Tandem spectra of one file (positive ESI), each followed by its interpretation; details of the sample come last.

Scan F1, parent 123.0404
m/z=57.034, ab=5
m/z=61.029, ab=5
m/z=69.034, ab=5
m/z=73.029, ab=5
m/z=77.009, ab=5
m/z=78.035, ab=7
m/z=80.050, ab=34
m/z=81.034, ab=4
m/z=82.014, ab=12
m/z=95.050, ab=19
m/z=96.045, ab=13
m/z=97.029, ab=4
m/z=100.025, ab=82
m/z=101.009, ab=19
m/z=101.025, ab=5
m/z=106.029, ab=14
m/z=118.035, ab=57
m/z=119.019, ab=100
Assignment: Probably not a sample metabolite as such: magnesium adduct ion, MgC4H7N2O+. Collision energy 27.5.

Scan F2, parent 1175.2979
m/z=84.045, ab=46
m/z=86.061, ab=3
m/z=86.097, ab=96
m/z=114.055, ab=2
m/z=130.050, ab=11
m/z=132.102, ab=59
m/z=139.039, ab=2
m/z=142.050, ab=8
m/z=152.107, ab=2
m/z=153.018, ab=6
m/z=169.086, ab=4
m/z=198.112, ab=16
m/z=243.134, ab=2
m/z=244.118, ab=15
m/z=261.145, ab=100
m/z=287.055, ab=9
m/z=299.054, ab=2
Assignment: By mass alone: 142.050 C6H8NO3+, 132.102 C6H14NO2+, 130.050 C5H8NO3+. No confident formula. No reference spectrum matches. Collision energy 27.5.

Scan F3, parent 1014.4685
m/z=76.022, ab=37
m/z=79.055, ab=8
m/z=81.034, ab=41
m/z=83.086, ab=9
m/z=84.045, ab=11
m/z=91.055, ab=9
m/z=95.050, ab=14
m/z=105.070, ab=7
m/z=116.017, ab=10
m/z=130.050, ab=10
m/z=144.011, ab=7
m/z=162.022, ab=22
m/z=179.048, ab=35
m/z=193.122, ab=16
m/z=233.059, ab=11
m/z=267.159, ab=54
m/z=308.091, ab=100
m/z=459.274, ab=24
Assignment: By mass alone: 130.050 C5H8NO3+, 105.070 C8H9+, 95.050 C6H7O+, 91.055 C7H7+. No confident formula. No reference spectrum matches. Collision energy 27.5.

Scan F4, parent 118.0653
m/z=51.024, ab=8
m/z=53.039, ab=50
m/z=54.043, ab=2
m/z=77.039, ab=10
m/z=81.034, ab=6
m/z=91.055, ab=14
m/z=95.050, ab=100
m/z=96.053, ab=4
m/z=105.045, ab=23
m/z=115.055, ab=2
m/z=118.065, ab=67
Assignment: Best ion formula, uncertain: C8H8N+. Collision energy 27.5.

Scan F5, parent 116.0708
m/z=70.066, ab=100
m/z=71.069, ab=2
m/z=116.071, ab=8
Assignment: Ion C5H10NO2+, likely [M+H]+ of C5H9NO2; structure open. Likely class: Carboxylic acids and derivatives. Collision energy 27.5.
Peaks: 116.071: precursor | 70.066: C4H8N+
Structure candidates for C5H9NO2 [M+H]+, most likely first: Proline, O=C(O)C1CCCN1, p=0.34 | Allylglycine, C=CCC(N)C(=O)O, p=0.03 | other, p=0.63

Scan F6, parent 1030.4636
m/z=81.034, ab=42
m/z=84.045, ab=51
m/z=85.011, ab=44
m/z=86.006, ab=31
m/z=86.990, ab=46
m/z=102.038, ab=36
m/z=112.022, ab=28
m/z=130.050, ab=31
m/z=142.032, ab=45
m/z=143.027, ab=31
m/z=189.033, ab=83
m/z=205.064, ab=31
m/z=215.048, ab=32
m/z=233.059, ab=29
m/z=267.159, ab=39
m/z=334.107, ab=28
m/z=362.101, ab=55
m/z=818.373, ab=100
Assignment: By mass alone: 130.050 C5H8NO3+. No confident formula. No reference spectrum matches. Collision energy 27.5.

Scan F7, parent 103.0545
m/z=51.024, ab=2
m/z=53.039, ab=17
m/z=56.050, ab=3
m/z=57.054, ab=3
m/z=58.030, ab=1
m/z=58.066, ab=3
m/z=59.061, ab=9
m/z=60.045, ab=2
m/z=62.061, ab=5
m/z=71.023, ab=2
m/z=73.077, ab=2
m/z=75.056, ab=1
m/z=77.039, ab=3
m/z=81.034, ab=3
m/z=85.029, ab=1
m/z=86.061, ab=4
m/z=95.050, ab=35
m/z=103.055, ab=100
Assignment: Best ion formula, uncertain: C8H7+. This spectrum alone may not be enough to confirm it. Collision energy 27.5.

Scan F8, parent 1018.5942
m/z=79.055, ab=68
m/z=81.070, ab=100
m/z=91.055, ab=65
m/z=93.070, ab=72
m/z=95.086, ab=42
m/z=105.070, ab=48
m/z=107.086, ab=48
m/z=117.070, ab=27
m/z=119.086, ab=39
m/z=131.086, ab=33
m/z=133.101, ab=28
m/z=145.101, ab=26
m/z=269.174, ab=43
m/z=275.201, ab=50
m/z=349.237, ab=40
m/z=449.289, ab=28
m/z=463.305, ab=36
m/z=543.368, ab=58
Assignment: Best ion formula, uncertain: C51H88NO19+. Collision energy 27.5.
Peaks: 463.305: C27H43O6+ | 449.289: C26H41O6+ | 349.237: C21H33O4+ | 275.201: C18H27O2+ | 269.174: C15H25O4+ | 145.101: C11H13+ | 133.101: C10H13+ | 131.086: C10H11+ | 119.086: C9H11+ | 117.070: C9H9+ | 107.086: C8H11+ | 105.070: C8H9+ | 95.086: C7H11+ | 93.070: C7H9+ | 91.055: C7H7+ | 81.070: C6H9+ | 79.055: C6H7+

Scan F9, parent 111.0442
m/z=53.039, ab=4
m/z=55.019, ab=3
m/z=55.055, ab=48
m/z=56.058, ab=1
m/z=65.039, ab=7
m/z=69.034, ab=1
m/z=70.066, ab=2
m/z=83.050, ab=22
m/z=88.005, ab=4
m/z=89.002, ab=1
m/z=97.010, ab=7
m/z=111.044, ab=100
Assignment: Best ion formula, uncertain: C6H7O2+. This spectrum alone may not be enough to confirm it. Collision energy 27.5.
Peaks: 111.044: precursor | 83.050: C5H7O+ | 65.039: C5H5+ | 55.055: C4H7+ | 55.019: C3H3O+ | 53.039: C4H5+

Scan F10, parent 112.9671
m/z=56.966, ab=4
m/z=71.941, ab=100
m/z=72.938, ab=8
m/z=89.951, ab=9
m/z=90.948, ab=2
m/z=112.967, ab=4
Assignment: Reads as inorganic or metal-containing ion. Collision energy 27.5.

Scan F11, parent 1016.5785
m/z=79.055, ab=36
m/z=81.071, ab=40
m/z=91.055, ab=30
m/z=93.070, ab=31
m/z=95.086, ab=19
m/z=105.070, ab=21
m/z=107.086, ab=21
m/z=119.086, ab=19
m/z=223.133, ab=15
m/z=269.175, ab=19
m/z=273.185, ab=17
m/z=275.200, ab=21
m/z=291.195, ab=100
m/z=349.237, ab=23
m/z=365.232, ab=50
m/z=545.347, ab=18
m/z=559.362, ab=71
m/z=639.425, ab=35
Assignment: Best ion formula, uncertain: C51H86NO19+. Collision energy 27.5.
Peaks: 639.425: C39H59O7+ | 559.362: C33H51O7+ | 365.232: C21H33O5+ | 349.237: C21H33O4+ | 291.195: C18H27O3+ | 275.200: C18H27O2+ | 273.185: C18H25O2+ | 269.175: C15H25O4+ | 223.133: C13H19O3+ | 119.086: C9H11+ | 107.086: C8H11+ | 105.070: C8H9+ | 95.086: C7H11+ | 93.070: C7H9+ | 91.055: C7H7+ | 81.071: C6H9+ | 79.055: C6H7+

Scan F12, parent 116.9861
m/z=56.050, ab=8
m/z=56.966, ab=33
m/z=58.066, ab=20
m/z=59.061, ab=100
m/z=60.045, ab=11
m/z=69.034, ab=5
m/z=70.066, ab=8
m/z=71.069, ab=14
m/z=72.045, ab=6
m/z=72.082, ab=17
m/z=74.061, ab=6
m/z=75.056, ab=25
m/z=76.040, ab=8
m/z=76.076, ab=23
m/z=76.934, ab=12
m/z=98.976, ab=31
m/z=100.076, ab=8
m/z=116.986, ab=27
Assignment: Precursor loses H2O to 98.976, C2H4O2 to 56.966. No confident formula. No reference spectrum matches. Collision energy 27.5.

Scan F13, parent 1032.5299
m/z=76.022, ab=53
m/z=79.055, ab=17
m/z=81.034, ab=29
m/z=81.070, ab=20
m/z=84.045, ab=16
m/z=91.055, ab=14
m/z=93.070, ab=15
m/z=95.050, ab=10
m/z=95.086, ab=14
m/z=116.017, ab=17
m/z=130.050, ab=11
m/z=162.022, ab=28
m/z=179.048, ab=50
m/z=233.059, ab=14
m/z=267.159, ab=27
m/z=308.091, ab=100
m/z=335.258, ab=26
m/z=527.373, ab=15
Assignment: By mass alone: 130.050 C5H8NO3+, 95.086 C7H11+, 95.050 C6H7O+, 93.070 C7H9+, 91.055 C7H7+. No confident formula. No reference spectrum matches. Collision energy 27.5.

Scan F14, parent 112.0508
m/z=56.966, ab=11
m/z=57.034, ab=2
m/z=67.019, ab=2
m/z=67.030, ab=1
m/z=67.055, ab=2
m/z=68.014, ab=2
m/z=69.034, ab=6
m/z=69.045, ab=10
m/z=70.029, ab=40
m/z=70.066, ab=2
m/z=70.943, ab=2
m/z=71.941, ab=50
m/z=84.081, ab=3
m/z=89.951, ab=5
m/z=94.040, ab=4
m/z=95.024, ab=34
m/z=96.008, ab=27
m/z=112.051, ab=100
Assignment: Ion formula C4H6N3O+; adduct and structure open. Collision energy 27.5.

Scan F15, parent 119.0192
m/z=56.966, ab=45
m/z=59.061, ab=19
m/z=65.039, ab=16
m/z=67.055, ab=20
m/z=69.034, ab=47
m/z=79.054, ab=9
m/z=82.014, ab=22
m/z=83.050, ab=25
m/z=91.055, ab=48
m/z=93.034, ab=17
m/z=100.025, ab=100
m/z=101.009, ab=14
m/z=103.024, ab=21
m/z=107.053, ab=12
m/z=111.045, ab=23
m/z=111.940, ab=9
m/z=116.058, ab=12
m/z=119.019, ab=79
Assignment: Precursor loses H2O to 101.009. No confident formula. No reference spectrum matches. Collision energy 27.5.

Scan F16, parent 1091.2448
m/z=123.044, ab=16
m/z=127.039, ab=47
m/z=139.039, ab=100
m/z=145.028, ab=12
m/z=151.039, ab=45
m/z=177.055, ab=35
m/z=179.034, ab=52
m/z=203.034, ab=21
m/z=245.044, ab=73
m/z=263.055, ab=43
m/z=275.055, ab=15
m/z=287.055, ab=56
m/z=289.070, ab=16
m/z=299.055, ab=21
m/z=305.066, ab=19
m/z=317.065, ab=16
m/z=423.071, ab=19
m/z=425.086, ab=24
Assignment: By mass alone: 139.039 C7H7O3+, 127.039 C6H7O3+, 123.044 C7H7O2+. No confident formula. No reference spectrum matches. Collision energy 27.5.

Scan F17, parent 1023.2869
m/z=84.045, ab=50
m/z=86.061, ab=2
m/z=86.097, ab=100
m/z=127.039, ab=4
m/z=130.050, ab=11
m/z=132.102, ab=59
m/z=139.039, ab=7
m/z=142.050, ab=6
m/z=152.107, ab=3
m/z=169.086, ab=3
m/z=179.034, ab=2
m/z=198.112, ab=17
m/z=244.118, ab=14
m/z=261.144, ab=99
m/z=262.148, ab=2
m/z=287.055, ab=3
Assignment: By mass alone: 142.050 C6H8NO3+, 139.039 C7H7O3+, 132.102 C6H14NO2+, 130.050 C5H8NO3+, 86.097 C5H12N+. Commonly read as 86.097 (leucine or isoleucine immonium), though other structures fit. No confident formula. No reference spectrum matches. Collision energy 27.5.

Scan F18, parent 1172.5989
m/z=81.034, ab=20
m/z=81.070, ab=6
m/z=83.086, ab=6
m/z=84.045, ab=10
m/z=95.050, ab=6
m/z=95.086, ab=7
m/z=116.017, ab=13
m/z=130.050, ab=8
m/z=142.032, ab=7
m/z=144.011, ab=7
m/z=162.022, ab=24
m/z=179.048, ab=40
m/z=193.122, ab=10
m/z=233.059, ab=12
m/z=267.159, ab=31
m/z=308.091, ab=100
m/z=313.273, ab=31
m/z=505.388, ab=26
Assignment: By mass alone: 130.050 C5H8NO3+, 95.086 C7H11+, 95.050 C6H7O+. No confident formula. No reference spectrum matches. Collision energy 27.5.

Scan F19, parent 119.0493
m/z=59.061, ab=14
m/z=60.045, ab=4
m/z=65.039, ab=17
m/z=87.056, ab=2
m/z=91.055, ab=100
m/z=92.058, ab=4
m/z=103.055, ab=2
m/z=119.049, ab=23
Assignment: Ion formula C8H7O+; adduct and structure open. Collision energy 27.5.
Peaks: 119.049: precursor | 91.055: C7H7+ | 65.039: C5H5+
Structure candidates, most likely first: Phenylacetic acid, O=C(O)Cc1ccccc1 as [M+H-H2O]+, p=0.30 | 4-ethenylidenecyclohexa-2,5-dien-1-one, C=C=C1C=CC(=O)C=C1 as [M+H]+, p=0.04 | other, p=0.66

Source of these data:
Organism listed for the study: Morella rubra
MS platform: Q Exactive
Data set: Reference metabolome of Morella rubra, several tissues, redundant spectra removed
